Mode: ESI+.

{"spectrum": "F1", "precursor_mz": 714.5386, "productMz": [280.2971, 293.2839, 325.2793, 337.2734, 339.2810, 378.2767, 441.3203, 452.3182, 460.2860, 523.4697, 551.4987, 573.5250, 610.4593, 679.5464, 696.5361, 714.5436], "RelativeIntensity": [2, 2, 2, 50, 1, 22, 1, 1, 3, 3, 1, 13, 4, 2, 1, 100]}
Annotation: Ion formula probably C40H77NO7P+. Eluted at 6.8 min.
Peak formulas, by exact mass: m/z 293.2839 C20H37O+; m/z 337.2734 C21H37O3+; m/z 523.4697 C33H63O4+ loss of C7H14NO3P; m/z 573.5250 C38H69O3+ loss of C2H8NO4P; m/z 610.4593 C35H65NO5P+ loss of C5H12O2; m/z 714.5436 C40H77NO7P+ precursor

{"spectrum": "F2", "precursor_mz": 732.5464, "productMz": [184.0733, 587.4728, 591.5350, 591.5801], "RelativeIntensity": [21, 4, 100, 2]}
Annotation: Ion formula probably C40H79NO8P+. Estimated probability 0.72. Eluted at 6.9 min.
Peak formulas, by exact mass: m/z 184.0733 C5H15NO4P+; m/z 591.5350 C38H71O4+ loss of C2H8NO4P

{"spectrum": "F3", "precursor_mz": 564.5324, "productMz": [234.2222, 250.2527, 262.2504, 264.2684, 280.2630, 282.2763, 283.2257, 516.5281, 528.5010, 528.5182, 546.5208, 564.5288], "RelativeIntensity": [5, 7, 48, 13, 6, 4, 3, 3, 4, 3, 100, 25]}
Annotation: Tentatively the lipid Cer 36:2;O2 (C36H69NO3, [M+H]+). Estimated probability 0.58. Eluted at 6.9 min.
Peak formulas, by exact mass: m/z 234.2222 C16H28N+; m/z 250.2527 C17H32N+; m/z 264.2684 C18H34N+; m/z 280.2630 C18H34NO+; m/z 546.5208 C36H68NO2+ loss of H2O; m/z 564.5288 C36H70NO3+ precursor

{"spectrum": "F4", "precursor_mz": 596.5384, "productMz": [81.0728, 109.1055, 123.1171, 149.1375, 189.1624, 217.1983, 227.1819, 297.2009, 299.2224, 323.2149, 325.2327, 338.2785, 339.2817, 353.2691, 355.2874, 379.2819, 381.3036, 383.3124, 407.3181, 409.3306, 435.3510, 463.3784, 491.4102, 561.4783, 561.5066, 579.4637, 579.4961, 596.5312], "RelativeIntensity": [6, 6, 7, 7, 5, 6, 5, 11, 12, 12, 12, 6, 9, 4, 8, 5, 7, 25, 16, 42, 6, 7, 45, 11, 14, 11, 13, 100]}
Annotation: Low-mass fragments fit 123.1171 C9H15+. No confident formula. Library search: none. Eluted at 6.9 min.

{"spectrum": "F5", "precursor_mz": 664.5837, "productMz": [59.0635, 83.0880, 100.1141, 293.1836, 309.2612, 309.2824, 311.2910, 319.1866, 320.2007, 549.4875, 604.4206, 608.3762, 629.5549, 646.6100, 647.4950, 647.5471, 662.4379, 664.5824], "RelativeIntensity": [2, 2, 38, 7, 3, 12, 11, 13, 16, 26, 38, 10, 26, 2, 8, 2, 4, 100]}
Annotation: Ion formula probably C41H78NO5+. Eluted at 6.9 min.

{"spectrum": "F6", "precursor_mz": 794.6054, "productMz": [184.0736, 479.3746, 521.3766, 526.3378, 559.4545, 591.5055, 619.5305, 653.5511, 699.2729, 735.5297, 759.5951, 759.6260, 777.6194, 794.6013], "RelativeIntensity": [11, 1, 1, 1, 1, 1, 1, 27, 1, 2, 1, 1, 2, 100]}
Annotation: C46H85NO7P+; most likely C46H84NO7P as [M+H]+. No structure assigned. Estimated probability 0.82. Eluted at 7.0 min.
Peak formulas, by exact mass: m/z 184.0736 C5H15NO4P+; m/z 735.5297 C43H76O7P+ loss of C3H9N; m/z 794.6013 C46H85NO7P+ precursor

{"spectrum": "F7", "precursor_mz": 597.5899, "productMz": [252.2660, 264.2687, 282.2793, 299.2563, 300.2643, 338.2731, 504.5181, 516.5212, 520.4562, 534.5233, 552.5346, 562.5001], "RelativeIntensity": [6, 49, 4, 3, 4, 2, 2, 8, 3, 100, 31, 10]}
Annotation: Probably Cer 37:1;O2, C37H73NO3, as [M+NH4]+. Estimated probability 0.81. Eluted at 7.0 min.
Peak formulas, by exact mass: m/z 264.2687 C18H34N+; m/z 282.2793 C18H36NO+; m/z 534.5233 C35H68NO2+ loss of C2H9NO; m/z 552.5346 C35H70NO3+ loss of C2H7N

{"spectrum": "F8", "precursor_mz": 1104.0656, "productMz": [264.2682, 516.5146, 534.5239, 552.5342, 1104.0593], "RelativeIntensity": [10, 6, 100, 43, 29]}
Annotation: Ion formula probably C70H139N2O6+. Some main peaks are unassigned, so the spectrum may be mixed. Eluted at 7.0 min.

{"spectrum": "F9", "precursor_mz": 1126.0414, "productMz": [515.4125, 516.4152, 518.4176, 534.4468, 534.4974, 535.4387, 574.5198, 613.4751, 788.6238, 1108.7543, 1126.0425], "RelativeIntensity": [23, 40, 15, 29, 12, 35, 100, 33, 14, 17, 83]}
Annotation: Ion formula probably C70H138N2NaO6+. Another ion of the same compound would help confirm this. Eluted at 7.1 min.

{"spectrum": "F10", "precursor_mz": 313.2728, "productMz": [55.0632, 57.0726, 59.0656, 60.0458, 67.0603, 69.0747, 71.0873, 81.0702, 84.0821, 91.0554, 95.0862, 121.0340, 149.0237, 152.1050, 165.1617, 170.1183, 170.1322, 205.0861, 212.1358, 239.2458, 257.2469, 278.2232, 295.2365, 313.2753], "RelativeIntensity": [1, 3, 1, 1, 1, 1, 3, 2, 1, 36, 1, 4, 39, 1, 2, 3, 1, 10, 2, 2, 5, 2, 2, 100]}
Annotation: Low-mass fragments fit 91.0554 C7H7+, 81.0702 C6H9+. Commonly read as 91.0554 (benzyl or tropylium), though other structures fit. No confident formula. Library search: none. Eluted at 7.1 min.

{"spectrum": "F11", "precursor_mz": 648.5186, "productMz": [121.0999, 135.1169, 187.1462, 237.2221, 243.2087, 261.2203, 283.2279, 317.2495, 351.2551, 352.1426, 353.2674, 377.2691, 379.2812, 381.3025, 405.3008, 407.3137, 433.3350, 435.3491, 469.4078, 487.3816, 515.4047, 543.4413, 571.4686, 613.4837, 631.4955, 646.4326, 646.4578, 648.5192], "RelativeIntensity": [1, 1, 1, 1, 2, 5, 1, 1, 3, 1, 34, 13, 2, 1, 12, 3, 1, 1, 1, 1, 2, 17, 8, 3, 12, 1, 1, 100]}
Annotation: Ion formula probably C39H70NO6+. Eluted at 7.2 min.
Peak formulas, by exact mass: m/z 261.2203 C18H29O+; m/z 353.2674 C21H37O4+; m/z 377.2691 C23H37O4+; m/z 405.3008 C25H41O4+; m/z 407.3137 C25H43O4+; m/z 543.4413 C35H59O4+ loss of C4H11NO2; m/z 571.4686 C37H63O4+ loss of C2H7NO2; m/z 613.4837 C39H65O5+ loss of H2O + NH3; m/z 631.4955 C39H67O6+ loss of NH3; m/z 648.5192 C39H70NO6+ precursor

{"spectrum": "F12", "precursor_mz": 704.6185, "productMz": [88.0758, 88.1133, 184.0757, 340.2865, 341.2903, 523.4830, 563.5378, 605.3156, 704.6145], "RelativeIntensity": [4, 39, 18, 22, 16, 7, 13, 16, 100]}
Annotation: Ranked ion formulas (unconfirmed): C44H82NO5+ (79% of fragment height). Assuming C44H82NO5+: assigned ions: 563.5378 C37H71O3+, 340.2865 C20H38NO3+, 184.0757 C12H10NO+. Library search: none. Eluted at 7.2 min.

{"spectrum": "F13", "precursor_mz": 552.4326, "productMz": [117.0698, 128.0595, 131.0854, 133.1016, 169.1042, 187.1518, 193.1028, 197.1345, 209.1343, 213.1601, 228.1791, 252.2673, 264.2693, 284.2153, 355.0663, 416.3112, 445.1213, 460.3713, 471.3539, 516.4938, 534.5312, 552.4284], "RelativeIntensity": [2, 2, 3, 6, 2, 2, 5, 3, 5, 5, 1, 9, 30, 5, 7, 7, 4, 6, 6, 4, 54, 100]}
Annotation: Low-mass fragments fit 133.1016 C10H13+, 131.0854 C10H11+. No confident formula. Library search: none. Eluted at 7.2 min.

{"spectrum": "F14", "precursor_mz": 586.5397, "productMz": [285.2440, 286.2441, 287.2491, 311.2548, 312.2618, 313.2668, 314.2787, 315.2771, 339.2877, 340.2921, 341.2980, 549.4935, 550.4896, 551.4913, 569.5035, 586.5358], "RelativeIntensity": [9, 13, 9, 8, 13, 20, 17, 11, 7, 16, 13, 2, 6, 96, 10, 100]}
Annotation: Ion formula C35H72NO5+; adduct and structure open. Eluted at 7.2 min.

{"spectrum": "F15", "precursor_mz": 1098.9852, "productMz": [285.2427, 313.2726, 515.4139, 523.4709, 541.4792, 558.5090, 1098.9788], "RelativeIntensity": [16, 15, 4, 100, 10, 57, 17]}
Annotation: Ion formula C66H132NO10+; adduct and structure open. Another ion of the same compound would help confirm this. Some main peaks are unassigned, so the spectrum may be mixed. Eluted at 7.3 min.

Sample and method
Organism: Homo sapiens
Sample metadata: treatment: vehicle control (untreated); method: positive ion mode; material: white adipose tissue
Study: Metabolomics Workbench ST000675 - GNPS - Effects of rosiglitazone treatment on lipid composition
